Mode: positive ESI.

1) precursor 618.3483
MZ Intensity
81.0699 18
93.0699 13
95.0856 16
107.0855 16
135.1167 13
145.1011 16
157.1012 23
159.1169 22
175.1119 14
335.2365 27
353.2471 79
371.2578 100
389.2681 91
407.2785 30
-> Likely formula C30H48O12 ([M+NH4]+, ion C30H52NO12+). RT = 5.0 min.
Peaks: 407.2785 C24H39O5+ | 389.2681 C24H37O4+ | 335.2365 C24H31O+ | 175.1119 C12H15O+ | 159.1169 C12H15+ | 157.1012 C12H13+ | 145.1011 C11H13+ | 135.1167 C10H15+ | 107.0855 C8H11+ | 95.0856 C7H11+ | 93.0699 C7H9+ | 81.0699 C6H9+

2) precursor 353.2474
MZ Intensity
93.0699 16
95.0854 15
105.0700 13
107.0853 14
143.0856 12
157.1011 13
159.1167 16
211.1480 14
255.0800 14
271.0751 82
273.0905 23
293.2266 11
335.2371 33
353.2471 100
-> The ion is C24H33O2+. RT = 5.0 min.
Peaks: 353.2471 C24H33O2+ (precursor) | 335.2371 C24H31O+ loss of H2O | 293.2266 C22H29+ loss of C2H4O2 | 211.1480 C16H19+ | 159.1167 C12H15+ | 157.1011 C12H13+ | 143.0856 C11H11+ | 107.0853 C8H11+ | 105.0700 C8H9+ | 95.0854 C7H11+ | 93.0699 C7H9+

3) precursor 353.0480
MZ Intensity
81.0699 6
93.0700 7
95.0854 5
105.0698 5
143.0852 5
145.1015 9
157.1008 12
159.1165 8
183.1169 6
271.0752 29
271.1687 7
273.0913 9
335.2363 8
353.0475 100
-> Tentative composition C19H13O5S+. RT = 5.1 min

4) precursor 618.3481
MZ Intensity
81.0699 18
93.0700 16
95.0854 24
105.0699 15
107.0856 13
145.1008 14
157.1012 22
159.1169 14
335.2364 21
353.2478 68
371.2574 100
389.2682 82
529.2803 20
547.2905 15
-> Likely formula C30H48O12 ([M+NH4]+, ion C30H52NO12+). Class: Steroids and steroid derivatives. RT = 5.1 min.
Peaks: 547.2905 C30H43O9+ loss of H9NO3 | 529.2803 C30H41O8+ loss of H11NO4 | 389.2682 C24H37O4+ | 335.2364 C24H31O+ | 159.1169 C12H15+ | 157.1012 C12H13+ | 145.1008 C11H13+ | 107.0856 C8H11+ | 105.0699 C8H9+ | 95.0854 C7H11+ | 93.0700 C7H9+ | 81.0699 C6H9+

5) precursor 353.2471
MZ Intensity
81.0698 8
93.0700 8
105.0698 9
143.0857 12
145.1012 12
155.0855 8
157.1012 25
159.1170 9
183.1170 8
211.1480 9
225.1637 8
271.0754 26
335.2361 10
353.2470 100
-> The ion is C24H33O2+. May be an in-source fragment. RT = 5.1 min.
Peaks: 353.2470 C24H33O2+ (precursor) | 335.2361 C24H31O+ loss of H2O | 225.1637 C17H21+ | 211.1480 C16H19+ | 183.1170 C14H15+ | 159.1170 C12H15+ | 157.1012 C12H13+ | 155.0855 C12H11+ | 145.1012 C11H13+ | 143.0857 C11H11+ | 105.0698 C8H9+ | 93.0700 C7H9+ | 81.0698 C6H9+

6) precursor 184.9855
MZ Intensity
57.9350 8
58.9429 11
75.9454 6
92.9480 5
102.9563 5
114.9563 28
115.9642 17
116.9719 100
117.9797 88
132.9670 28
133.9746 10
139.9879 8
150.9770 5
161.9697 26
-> Reads as inorganic or metal-containing ion. RT = 5.1 min

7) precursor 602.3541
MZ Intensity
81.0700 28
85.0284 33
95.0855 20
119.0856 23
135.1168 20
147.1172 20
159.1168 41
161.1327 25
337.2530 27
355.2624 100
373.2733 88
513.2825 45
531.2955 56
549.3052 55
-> The ion is C30H52NO11+. RT = 5.1 min.
Peaks: 549.3052 C30H45O9+ loss of 2 H2O + NH3 | 531.2955 C30H43O8+ loss of H9NO3 | 513.2825 C30H41O7+ loss of H11NO4 | 373.2733 C24H37O3+ | 161.1327 C12H17+ | 159.1168 C12H15+ | 147.1172 C11H15+ | 135.1168 C10H15+ | 119.0856 C9H11+ | 95.0855 C7H11+ | 85.0284 C4H5O2+ | 81.0700 C6H9+

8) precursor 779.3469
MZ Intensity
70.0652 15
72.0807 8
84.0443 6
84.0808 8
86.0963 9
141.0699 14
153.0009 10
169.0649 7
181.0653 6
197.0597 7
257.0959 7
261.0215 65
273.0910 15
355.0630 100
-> Fragments with one fitting formula: 141.0699 C11H9+, 86.0963 C5H12N+, 84.0808 C5H10N+, 84.0443 C4H6NO+, 72.0807 C4H10N+, 70.0652 C4H8N+. Commonly read as 70.0652 (proline immonium), though other structures fit. RT = 5.1 min

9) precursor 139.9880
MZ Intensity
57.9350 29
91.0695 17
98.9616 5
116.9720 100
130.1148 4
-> Reads as inorganic or metal-containing ion. RT = 5.1 min

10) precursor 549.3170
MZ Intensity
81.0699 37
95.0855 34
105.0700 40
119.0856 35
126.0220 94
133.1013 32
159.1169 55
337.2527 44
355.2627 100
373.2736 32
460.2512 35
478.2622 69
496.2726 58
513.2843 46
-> Fragments with one fitting formula: 159.1169 C12H15+, 133.1013 C10H13+, 119.0856 C9H11+, 105.0700 C8H9+, 95.0855 C7H11+, 81.0699 C6H9+. RT = 5.2 min

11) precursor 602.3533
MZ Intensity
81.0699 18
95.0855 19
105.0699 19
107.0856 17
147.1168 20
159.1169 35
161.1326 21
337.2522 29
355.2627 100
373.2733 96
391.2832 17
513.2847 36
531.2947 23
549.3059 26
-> The ion is C30H52NO11+. This scan alone may not settle the call. RT = 5.2 min.
Peaks: 549.3059 C30H45O9+ loss of 2 H2O + NH3 | 531.2947 C30H43O8+ loss of H9NO3 | 513.2847 C30H41O7+ loss of H11NO4 | 391.2832 C24H39O4+ | 373.2733 C24H37O3+ | 161.1326 C12H17+ | 159.1169 C12H15+ | 147.1168 C11H15+ | 107.0856 C8H11+ | 105.0699 C8H9+ | 95.0855 C7H11+ | 81.0699 C6H9+

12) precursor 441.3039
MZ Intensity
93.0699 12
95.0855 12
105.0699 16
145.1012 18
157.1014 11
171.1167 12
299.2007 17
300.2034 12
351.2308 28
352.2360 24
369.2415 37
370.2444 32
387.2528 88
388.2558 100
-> Likely formula C24H38O6 ([M+NH4]+, ion C24H42NO6+). What was isolated is the M+1 isotope of that ion. RT = 5.2 min

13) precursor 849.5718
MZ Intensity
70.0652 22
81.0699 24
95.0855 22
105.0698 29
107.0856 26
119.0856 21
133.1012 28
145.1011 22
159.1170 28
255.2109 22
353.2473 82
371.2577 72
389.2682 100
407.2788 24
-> Fragments with one fitting formula: 159.1170 C12H15+, 145.1011 C11H13+, 133.1012 C10H13+, 119.0856 C9H11+, 107.0856 C8H11+, 105.0698 C8H9+, 95.0855 C7H11+, 81.0699 C6H9+, 70.0652 C4H8N+. Commonly read as 70.0652 (proline immonium), though other structures fit. RT = 5.2 min

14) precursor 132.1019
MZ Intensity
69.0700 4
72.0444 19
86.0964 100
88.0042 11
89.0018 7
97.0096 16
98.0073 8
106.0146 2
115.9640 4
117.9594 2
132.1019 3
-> Tentatively Leucine, CC(C)CC(N)C(=O)O or a related isomer (C6H13NO2, [M+H]+). RT = 5.2 min.
Ranked candidates for C6H13NO2 [M+H]+: Leucine, CC(C)CC(N)C(=O)O: 0.68 | Isoleucine, CCC(C)C(N)C(=O)O: 0.04 | none of these: 0.28
Peaks: 132.1019 C6H14NO2+ (precursor) | 86.0964 C5H12N+ loss of CH2O2 | 72.0444 C3H6NO+ loss of C3H8O | 69.0700 C5H9+ loss of CH5NO2

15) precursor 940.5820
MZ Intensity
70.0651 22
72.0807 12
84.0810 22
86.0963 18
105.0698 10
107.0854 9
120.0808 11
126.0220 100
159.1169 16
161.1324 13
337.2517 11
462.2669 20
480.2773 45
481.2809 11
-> Fragments with one fitting formula: 161.1324 C12H17+, 159.1169 C12H15+, 120.0808 C8H10N+, 107.0854 C8H11+, 105.0698 C8H9+, 86.0963 C5H12N+, 84.0810 C5H10N+, 72.0807 C4H10N+, 70.0651 C4H8N+. Commonly read as 86.0963 (leucine or isoleucine immonium), 84.0810 (lysine or pipecolate immonium), 70.0651 (proline immonium), though other structures fit. RT = 5.2 min

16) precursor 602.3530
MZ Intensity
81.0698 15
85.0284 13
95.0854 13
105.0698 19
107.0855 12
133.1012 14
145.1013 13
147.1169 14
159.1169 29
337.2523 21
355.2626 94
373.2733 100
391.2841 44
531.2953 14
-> Tentatively hyocholoyl-24-O-(beta-glucuronate), CC(CCC(=O)OC1OC(C(=O)O)C(O)C(O)C1O)C1CCC2C3C(O)C(O)C4CC(O)CCC4(C)C3CCC12C or a related isomer (C30H48O11, [M+NH4]+). RT = 5.2 min.
Ranked candidates for C30H48O11 [M+NH4]+: hyocholoyl-24-O-(beta-glucuronate), CC(CCC(=O)OC1OC(C(=O)O)C(O)C(O)C1O)C1CCC2C3C(O)C(O)C4CC(O)CCC4(C)C3CCC12C: 0.09 | CC(CCC(=O)O)C1CCC2C3C(OC4OC(C(=O)O)C(O)C(O)C4O)C(O)C4CC(O)CCC4(C)C3CCC12C: 0.04 | none of these: 0.87
Peaks: 531.2953 C30H43O8+ loss of H9NO3 | 391.2841 C24H39O4+ | 373.2733 C24H37O3+ | 159.1169 C12H15+ | 147.1169 C11H15+ | 145.1013 C11H13+ | 133.1012 C10H13+ | 107.0855 C8H11+ | 105.0698 C8H9+ | 95.0854 C7H11+ | 85.0284 C4H5O2+ | 81.0698 C6H9+

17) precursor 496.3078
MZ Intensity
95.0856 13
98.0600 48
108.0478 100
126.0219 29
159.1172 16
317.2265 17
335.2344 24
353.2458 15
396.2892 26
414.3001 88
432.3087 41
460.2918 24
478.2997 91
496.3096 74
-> Likely formula C27H45NO5S ([M+H]+, ion C27H46NO5S+). RT = 5.3 min.
Ranked candidates for C27H45NO5S [M+H]+: CC(CCC(=O)NCCS(C)=O)C1CCC2C3C(=O)CC4CC(O)CCC4(C)C3CC(O)C12C: 0.30 | none of these: 0.70
Peaks: 496.3096 C27H46NO5S+ (precursor) | 478.2997 C27H44NO4S+ loss of H2O | 414.3001 C26H40NO3+ loss of CH6O2S | 396.2892 C26H38NO2+ | 317.2265 C24H29+ | 159.1172 C12H15+ | 126.0219 C2H8NO3S+ | 108.0478 C3H10NOS+ | 98.0600 C5H8NO+ | 95.0856 C7H11+

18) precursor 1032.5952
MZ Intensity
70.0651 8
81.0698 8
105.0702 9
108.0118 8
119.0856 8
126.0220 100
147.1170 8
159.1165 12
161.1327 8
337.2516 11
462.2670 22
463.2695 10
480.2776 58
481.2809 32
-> The ion is C52H91N2O14S2+. What was isolated is the M+1 isotope of that ion. RT = 5.3 min

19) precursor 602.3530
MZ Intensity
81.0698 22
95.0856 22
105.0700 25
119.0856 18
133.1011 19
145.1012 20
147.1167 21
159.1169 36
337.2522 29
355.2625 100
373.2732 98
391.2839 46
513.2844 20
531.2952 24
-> The ion is C30H52NO11+. RT = 5.3 min.
Peaks: 531.2952 C30H43O8+ loss of H9NO3 | 513.2844 C30H41O7+ loss of H11NO4 | 391.2839 C24H39O4+ | 373.2732 C24H37O3+ | 159.1169 C12H15+ | 147.1167 C11H15+ | 145.1012 C11H13+ | 133.1011 C10H13+ | 119.0856 C9H11+ | 105.0700 C8H9+ | 95.0856 C7H11+ | 81.0698 C6H9+

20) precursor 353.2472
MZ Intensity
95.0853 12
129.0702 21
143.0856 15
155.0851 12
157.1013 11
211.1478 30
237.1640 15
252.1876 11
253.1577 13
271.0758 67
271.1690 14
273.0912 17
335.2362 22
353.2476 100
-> The ion is C24H33O2+. May be an in-source fragment. RT = 5.3 min.
Peaks: 353.2476 C24H33O2+ (precursor) | 335.2362 C24H31O+ loss of H2O | 271.1690 C18H23O2+ loss of C6H10 | 253.1577 C18H21O+ | 252.1876 C19H24+• | 237.1640 C18H21+ | 211.1478 C16H19+ | 157.1013 C12H13+ | 155.0851 C12H11+ | 143.0856 C11H11+ | 129.0702 C10H9+ | 95.0853 C7H11+

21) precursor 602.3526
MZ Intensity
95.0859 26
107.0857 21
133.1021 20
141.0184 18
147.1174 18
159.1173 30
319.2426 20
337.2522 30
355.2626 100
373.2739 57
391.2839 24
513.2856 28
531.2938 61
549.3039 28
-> The ion is C30H52NO11+. RT = 5.4 min.
Peaks: 549.3039 C30H45O9+ loss of 2 H2O + NH3 | 531.2938 C30H43O8+ loss of H9NO3 | 513.2856 C30H41O7+ loss of H11NO4 | 391.2839 C24H39O4+ | 373.2739 C24H37O3+ | 319.2426 C24H31+ | 159.1173 C12H15+ | 147.1174 C11H15+ | 141.0184 C6H5O4+ | 133.1021 C10H13+ | 107.0857 C8H11+ | 95.0859 C7H11+

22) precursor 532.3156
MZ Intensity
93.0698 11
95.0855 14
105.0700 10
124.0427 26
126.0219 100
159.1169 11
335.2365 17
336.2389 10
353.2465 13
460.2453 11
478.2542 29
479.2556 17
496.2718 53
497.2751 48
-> Likely formula C26H43NO7S ([M+NH4]+, ion C26H47N2O7S+). What was isolated is the M+1 isotope of that ion. RT = 5.4 min

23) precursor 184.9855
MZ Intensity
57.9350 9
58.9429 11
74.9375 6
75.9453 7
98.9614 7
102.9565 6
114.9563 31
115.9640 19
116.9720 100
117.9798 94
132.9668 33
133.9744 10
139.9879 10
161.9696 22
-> Reads as inorganic or metal-containing ion. RT = 5.4 min

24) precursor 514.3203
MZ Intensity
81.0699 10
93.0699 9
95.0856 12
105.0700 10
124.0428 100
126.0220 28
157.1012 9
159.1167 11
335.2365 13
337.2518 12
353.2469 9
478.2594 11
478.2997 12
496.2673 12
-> Tentative composition C27H48NO6S+. RT = 5.4 min.
Ranked candidates for C27H47NO6S [M+H]+: CC(CCC(=O)NCCS(C)(=O)=O)C1CCC2C3C(O)C(O)C4CC(O)CCC4(C)C3CCC12C (in silico): 0.12 | none of these: 0.88
Peaks: 478.2997 C27H44NO4S+ loss of 2 H2O | 353.2469 C24H33O2+ | 337.2518 C24H33O+ | 335.2365 C24H31O+ | 159.1167 C12H15+ | 157.1012 C12H13+ | 126.0220 C2H8NO3S+ | 124.0428 C3H10NO2S+ | 105.0700 C8H9+ | 95.0856 C7H11+ | 93.0699 C7H9+ | 81.0699 C6H9+

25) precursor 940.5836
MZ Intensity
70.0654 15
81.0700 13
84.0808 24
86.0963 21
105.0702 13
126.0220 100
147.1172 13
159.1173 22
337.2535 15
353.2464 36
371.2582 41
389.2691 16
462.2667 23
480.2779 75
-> Fragments with one fitting formula: 159.1173 C12H15+, 147.1172 C11H15+, 105.0702 C8H9+, 86.0963 C5H12N+, 84.0808 C5H10N+, 81.0700 C6H9+, 70.0654 C4H8N+. Commonly read as 86.0963 (leucine or isoleucine immonium), 84.0808 (lysine or pipecolate immonium), though other structures fit. RT = 5.4 min

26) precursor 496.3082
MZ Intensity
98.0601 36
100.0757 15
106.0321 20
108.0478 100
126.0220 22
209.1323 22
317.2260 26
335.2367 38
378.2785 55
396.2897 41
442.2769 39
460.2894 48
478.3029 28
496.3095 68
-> Likely formula C27H45NO5S ([M+H]+, ion C27H46NO5S+). RT = 5.5 min.
Ranked candidates for C27H45NO5S [M+H]+: CC(CCC(=O)NCCS(C)=O)C1CCC2C3C(=O)CC4CC(O)CCC4(C)C3CC(O)C12C: 0.30 | none of these: 0.70
Peaks: 496.3095 C27H46NO5S+ (precursor) | 460.2894 C27H42NO3S+ loss of 2 H2O | 442.2769 C27H40NO2S+ loss of 3 H2O | 396.2897 C26H38NO2+ | 378.2785 C26H36NO+ | 335.2367 C24H31O+ | 317.2260 C24H29+ | 209.1323 C16H17+ | 126.0220 C2H8NO3S+ | 108.0478 C3H10NOS+ | 106.0321 C3H8NOS+ | 100.0757 C5H10NO+ | 98.0601 C5H8NO+

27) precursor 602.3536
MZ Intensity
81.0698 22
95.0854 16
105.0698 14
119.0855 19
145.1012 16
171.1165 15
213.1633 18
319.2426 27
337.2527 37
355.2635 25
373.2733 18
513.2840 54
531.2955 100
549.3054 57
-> Tentatively choloyl-24-O-(beta-glucuronate), CC(CCC(=O)OC1OC(C(=O)O)C(O)C(O)C1O)C1CCC2C3C(O)CC4CC(O)CCC4(C)C3CC(O)C12C or a related isomer (C30H48O11, [M+NH4]+). RT = 5.5 min.
Ranked candidates for C30H48O11 [M+NH4]+: choloyl-24-O-(beta-glucuronate), CC(CCC(=O)OC1OC(C(=O)O)C(O)C(O)C1O)C1CCC2C3C(O)CC4CC(O)CCC4(C)C3CC(O)C12C: 0.16 | Cholic acid glucuronide, CC(CCC(=O)O)C1CCC2C3C(O)CC4CC(OC5OC(C(=O)O)C(O)C(O)C5O)CCC4(C)C3CC(O)C12C: 0.05 | none of these: 0.79
Peaks: 549.3054 C30H45O9+ loss of 2 H2O + NH3 | 531.2955 C30H43O8+ loss of H9NO3 | 513.2840 C30H41O7+ loss of H11NO4 | 373.2733 C24H37O3+ | 319.2426 C24H31+ | 213.1633 C16H21+ | 171.1165 C13H15+ | 145.1012 C11H13+ | 119.0855 C9H11+ | 105.0698 C8H9+ | 95.0854 C7H11+ | 81.0698 C6H9+

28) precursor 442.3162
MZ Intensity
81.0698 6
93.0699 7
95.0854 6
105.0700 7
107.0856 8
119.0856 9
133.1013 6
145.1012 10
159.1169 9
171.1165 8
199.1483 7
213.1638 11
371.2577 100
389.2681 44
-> Tentatively alpha-Phocaecholic acid, CC(CC(O)C(=O)O)C1CCC2C3C(O)CC4CC(O)CCC4(C)C3CC(O)C12C or a related isomer (C24H40O6, [M+NH4]+). RT = 5.5 min.
Ranked candidates for C24H40O6 [M+NH4]+: alpha-Phocaecholic acid, CC(CC(O)C(=O)O)C1CCC2C3C(O)CC4CC(O)CCC4(C)C3CC(O)C12C: 0.30 | CC(CC(O)C(=O)O)C1CC(O)C2C3C(O)CC4CC(O)CCC4(C)C3CCC12C: 0.11 | 1b,3a,7b-Trihydroxy-5b-cholanoic acid, CC12CCC3C(C(O)CC4CC(O)CC(O)C43C)C1CCC2C(O)CCCC(=O)O: 0.08 | CC(CCC(=O)O)C1CCC2C3C(O)CC4CC(O)CCC4(CO)C3CC(O)C12C: 0.04 | CC(CCC(=O)O)C1(O)CCC2C3C(O)CC4CC(O)CCC4(C)C3CC(O)C21C: 0.03 | none of these: 0.44
Peaks: 389.2681 C24H37O4+ loss of 2 H2O + NH3 | 371.2577 C24H35O3+ loss of H9NO3 | 213.1638 C16H21+ | 199.1483 C15H19+ | 171.1165 C13H15+ | 159.1169 C12H15+ | 145.1012 C11H13+ | 133.1013 C10H13+ | 119.0856 C9H11+ | 107.0856 C8H11+ | 105.0700 C8H9+ | 95.0854 C7H11+ | 93.0699 C7H9+ | 81.0698 C6H9+

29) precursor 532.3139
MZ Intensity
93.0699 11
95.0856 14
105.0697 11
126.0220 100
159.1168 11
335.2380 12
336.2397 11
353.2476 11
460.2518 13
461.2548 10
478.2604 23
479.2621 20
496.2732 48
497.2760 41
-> Likely formula C26H43NO7S ([M+NH4]+, ion C26H47N2O7S+). What was isolated is the M+1 isotope of that ion. RT = 5.6 min

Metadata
Species: Mus musculus
Instrument: Q Exactive
Extract: 70% methanol
Material: gallbladder
Project: BAAT knockout mouse metabolome
Keywords: Mouse, bile acid, BAAT
